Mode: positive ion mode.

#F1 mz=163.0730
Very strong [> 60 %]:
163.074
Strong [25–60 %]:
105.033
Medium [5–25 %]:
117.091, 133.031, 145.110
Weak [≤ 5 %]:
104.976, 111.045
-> The ion is C10H11O2+. This scan alone may not settle the call. Estimated probability 0.95. Eluted at 3.7 min.
Structure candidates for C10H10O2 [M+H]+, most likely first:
- Benzoylacetone, CC(=O)CC(=O)c1ccccc1, p=14%
- 3-methoxy-1-phenylprop-2-en-1-one, COC=CC(=O)c1ccccc1, p=5%
- Allyl benzoate, C=CCOC(=O)c1ccccc1, p=3%
- not listed, p=78%
Annotated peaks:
- 105.033 = C7H5O+
- 111.045 = C6H7O2+
- 163.074 = C10H11O2+ precursor

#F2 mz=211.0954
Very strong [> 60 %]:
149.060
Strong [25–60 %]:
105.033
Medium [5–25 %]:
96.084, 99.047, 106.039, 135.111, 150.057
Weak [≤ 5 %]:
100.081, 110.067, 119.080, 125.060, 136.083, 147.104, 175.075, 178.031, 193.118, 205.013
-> [M+H]+ of C11H14O4, probably 2-(2-Hydroxyethoxy)ethyl benzoate, O=C(OCCOCCO)c1ccccc1. Class: Benzene and substituted derivatives. This scan alone may not settle the call. Estimated probability 0.71. Eluted at 3.7 min.
Structure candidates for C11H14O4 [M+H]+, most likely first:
- 2-(2-Hydroxyethoxy)ethyl benzoate, O=C(OCCOCCO)c1ccccc1, p=71%
- not listed, p=29%
Annotated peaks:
- 105.033 = C7H5O+ benzoyl
- 125.060 = C7H9O2+
- 149.060 = C9H9O2+ (*CCOC(=O)c1ccccc1)
- 175.075 = C11H11O2+

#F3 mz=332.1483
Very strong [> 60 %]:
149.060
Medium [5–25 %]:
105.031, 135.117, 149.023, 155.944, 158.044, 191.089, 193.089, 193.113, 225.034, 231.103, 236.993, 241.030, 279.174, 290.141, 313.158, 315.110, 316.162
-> Tentative composition C18H22NO5+. Estimated probability 0.79. Eluted at 3.7 min.
Structure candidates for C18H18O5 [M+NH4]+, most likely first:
- Diethylene glycol dibenzoate, O=C(OCCOCCOC(=O)c1ccccc1)c1ccccc1, p=18%
- not listed, p=82%
Annotated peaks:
- 135.117 = C10H15+
- 149.023 = C8H5O3+
- 149.060 = C9H9O2+
- 158.044 = C6H8NO4+
- 231.103 = C14H15O3+
- 290.141 = C16H20NO4+

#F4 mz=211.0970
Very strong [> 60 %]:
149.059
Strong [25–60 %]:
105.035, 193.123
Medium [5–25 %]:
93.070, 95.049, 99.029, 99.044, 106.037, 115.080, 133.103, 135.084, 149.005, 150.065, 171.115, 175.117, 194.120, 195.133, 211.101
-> Ion C11H15O4+, likely [M+H]+ of C11H14O4; structure open. This scan alone may not settle the call. Estimated probability 0.82. Eluted at 3.7 min.
Structure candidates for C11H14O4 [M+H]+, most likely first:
- 2-(2-Hydroxyethoxy)ethyl benzoate, O=C(OCCOCCO)c1ccccc1, p=22%
- 2-(methoxymethoxy)ethyl benzoate, COCOCCOC(=O)c1ccccc1, p=4%
- not listed, p=74%
Annotated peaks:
- 93.070 = C7H9+
- 95.049 = C6H7O+
- 99.044 = C5H7O2+
- 105.035 = C7H5O+
- 133.103 = C10H13+
- 149.059 = C9H9O2+

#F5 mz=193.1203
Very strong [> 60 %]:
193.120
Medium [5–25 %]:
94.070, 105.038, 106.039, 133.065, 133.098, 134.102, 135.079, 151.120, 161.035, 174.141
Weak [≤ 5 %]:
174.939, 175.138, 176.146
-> Tentative composition C12H17O2+. The call may need more than this one scan. Eluted at 3.7 min.

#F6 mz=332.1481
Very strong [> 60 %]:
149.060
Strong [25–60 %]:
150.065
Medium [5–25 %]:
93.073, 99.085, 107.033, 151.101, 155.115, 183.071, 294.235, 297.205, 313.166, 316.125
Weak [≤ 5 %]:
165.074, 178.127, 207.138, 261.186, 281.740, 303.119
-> Tentative composition C18H22NO5+. Estimated probability 0.57. Eluted at 3.7 min.
Annotated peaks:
- 107.033 = C3H7O4+
- 149.060 = C9H9O2+
- 165.074 = C6H13O5+
- 207.138 = C13H19O2+

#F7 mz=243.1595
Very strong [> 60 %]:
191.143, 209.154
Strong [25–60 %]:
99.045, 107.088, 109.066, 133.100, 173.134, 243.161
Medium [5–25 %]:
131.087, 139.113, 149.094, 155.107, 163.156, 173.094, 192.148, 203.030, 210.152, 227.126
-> By mass alone: 163.156 C6H19N4O+, 109.066 C7H9O+. Tentative formulas, best first: C13H23O4+ 0.49. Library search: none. Eluted at 3.7 min.

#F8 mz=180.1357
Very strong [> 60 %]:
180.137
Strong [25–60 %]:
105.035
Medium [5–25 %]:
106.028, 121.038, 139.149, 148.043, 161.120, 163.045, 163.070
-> Tentative composition C9H19NNaO+. This ion alone may not settle the call. Eluted at 3.7 min.

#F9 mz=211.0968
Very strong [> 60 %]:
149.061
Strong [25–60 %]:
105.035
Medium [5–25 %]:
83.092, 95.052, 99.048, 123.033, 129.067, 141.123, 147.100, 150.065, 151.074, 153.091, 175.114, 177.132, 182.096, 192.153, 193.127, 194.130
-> Tentative composition C11H15O4+. Estimated probability 0.57. Eluted at 3.7 min.
Structure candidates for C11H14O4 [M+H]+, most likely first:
- 2-(2-Hydroxyethoxy)ethyl benzoate, O=C(OCCOCCO)c1ccccc1, p=29%
- not listed, p=71%
Annotated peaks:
- 105.035 = C7H5O+
- 149.061 = C9H9O2+
- 151.074 = C9H11O2+
- 153.091 = C9H13O2+

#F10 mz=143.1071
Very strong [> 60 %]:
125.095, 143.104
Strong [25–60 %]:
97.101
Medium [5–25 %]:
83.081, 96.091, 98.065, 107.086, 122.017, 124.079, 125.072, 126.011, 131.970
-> Losses from the precursor: 2 H2O to 107.086, CH2O2 to 97.101. Tentative formulas, best first: C8H15O2+ 0.93. The first would be C8H14O2 as [M+H]+. Assuming C8H15O2+: fragment formulas: 125.095 C8H13O+, 107.086 C8H11+, 97.101 C7H13+. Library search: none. Eluted at 3.7 min.

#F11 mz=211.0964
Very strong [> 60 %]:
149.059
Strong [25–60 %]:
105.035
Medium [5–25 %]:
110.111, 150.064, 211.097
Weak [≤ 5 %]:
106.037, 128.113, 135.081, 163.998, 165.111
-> [M+H]+ of C11H14O4, probably 2-(2-Hydroxyethoxy)ethyl benzoate, O=C(OCCOCCO)c1ccccc1. Class: Benzene and substituted derivatives. This scan alone may not settle the call. Estimated probability 0.76. Eluted at 3.7 min.
Structure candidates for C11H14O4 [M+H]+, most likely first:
- 2-(2-Hydroxyethoxy)ethyl benzoate, O=C(OCCOCCO)c1ccccc1, p=76%
- not listed, p=24%
Annotated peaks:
- 105.035 = C7H5O+ benzoyl
- 135.081 = C9H11O+
- 149.059 = C9H9O2+ (*CCOC(=O)c1ccccc1)
- 211.097 = C11H15O4+ precursor

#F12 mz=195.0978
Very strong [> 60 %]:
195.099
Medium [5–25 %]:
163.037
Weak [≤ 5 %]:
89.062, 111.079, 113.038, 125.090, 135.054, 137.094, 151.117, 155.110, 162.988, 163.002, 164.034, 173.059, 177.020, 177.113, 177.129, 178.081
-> The ion is C9H16NaO3+. This ion alone may not settle the call. Eluted at 3.7 min.

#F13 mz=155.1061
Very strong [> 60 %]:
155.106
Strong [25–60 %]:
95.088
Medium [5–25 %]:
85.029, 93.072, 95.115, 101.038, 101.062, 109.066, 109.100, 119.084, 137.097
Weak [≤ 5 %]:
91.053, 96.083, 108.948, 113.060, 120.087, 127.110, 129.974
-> Ion C9H15O2+, likely [M+H]+ of C9H14O2; structure open. Eluted at 3.7 min.

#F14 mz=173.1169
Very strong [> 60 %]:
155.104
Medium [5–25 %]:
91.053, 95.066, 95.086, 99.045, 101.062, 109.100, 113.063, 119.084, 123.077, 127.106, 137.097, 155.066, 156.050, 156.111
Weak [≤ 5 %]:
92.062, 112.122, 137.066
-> The ion is C9H17O3+. This scan alone may not settle the call. Eluted at 3.7 min.

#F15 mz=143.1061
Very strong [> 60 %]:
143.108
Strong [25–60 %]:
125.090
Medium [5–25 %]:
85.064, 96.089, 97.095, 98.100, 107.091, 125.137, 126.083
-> The ion is C8H15O2+. Eluted at 3.8 min.

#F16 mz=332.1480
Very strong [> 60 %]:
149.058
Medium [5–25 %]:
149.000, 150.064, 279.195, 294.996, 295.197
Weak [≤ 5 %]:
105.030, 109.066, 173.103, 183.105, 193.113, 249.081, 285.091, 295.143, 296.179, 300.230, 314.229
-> Tentative composition C18H22NO5+. Estimated probability 0.56. Eluted at 3.8 min.
Annotated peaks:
- 109.066 = C7H9O+
- 149.058 = C9H9O2+

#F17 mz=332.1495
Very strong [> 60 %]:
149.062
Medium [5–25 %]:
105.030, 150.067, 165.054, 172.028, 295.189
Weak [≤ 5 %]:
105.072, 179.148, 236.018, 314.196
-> The ion is C18H22NO5+. This scan alone may not settle the call. Estimated probability 0.96. Eluted at 3.8 min.
Structure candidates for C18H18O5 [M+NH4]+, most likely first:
- Diethylene glycol dibenzoate, O=C(OCCOCCOC(=O)c1ccccc1)c1ccccc1, p=30%
- not listed, p=70%
Annotated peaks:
- 149.062 = C9H9O2+
- 165.054 = C9H9O3+

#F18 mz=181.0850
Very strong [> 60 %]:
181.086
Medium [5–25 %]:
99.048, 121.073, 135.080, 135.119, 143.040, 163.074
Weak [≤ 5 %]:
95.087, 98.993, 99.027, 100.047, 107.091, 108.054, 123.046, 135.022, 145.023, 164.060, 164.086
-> The ion is C10H13O3+. Eluted at 3.8 min.

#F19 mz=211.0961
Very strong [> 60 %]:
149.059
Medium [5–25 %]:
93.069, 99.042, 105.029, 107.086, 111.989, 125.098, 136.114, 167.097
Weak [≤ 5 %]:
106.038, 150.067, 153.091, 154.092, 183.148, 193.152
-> Tentative formulas, best first: C11H15O4+ 0.61. The first would be C11H14O4 as [M+H]+. Assuming C11H15O4+: assigned ions: 153.091 C9H13O2+, 149.059 C9H9O2+, 125.098 C8H13O+, 107.086 C8H11+, 93.069 C7H9+. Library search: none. Eluted at 3.8 min.

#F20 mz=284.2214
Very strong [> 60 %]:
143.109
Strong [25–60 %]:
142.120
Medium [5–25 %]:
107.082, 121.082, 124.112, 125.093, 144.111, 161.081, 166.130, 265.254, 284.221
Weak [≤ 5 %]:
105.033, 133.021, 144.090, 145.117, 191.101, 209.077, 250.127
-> Tentative composition C16H30NO3+. This scan alone may not settle the call. Much of the strong signal is not assigned to this ion. Eluted at 3.8 min.

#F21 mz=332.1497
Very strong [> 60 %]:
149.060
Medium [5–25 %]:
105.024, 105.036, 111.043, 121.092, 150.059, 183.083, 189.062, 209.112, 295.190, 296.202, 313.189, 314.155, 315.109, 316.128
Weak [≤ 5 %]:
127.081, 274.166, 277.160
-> Tentative composition C18H22NO5+. Estimated probability 0.54. Eluted at 3.8 min.
Annotated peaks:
- 111.043 = C6H7O2+
- 149.060 = C9H9O2+

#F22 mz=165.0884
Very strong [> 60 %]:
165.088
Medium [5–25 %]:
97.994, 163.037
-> The ion is C8H14NaO2+. This ion alone may not settle the call. Eluted at 3.9 min.

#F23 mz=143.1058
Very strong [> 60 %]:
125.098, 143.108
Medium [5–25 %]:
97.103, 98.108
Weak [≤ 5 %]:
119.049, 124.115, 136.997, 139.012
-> Ion C8H15O2+, likely [M+H]+ of C8H14O2; structure open. This scan alone may not settle the call. Estimated probability 0.92. Eluted at 3.9 min.
Structure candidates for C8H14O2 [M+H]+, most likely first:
- CCCC1CCCC(=O)O1, p=34%
- gamma-Octanolactone, CCCCC1CCC(=O)O1, p=11%
- not listed, p=55%
Annotated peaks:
- 125.098 = C8H13O+
- 143.108 = C8H15O2+ precursor

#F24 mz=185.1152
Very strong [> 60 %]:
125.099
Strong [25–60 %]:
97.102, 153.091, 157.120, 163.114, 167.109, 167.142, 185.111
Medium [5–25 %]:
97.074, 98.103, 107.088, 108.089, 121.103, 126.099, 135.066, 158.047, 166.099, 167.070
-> The ion is C10H17O3+. This scan alone may not settle the call. Much of the strong signal is not assigned to this ion. Eluted at 3.9 min.

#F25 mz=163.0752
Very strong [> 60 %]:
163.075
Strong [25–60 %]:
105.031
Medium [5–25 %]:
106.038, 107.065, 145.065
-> The ion is C10H11O2+. This scan alone may not settle the call. Eluted at 3.9 min.

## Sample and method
Source given for the study: environmental samples
Acquired on: maXis
Sample metadata: treatment: cadaver decomposition; setting: temperate forest facility; material: soil swab near human cadaver; method: reverse phase C18, positive ESI, maXis II
Dataset: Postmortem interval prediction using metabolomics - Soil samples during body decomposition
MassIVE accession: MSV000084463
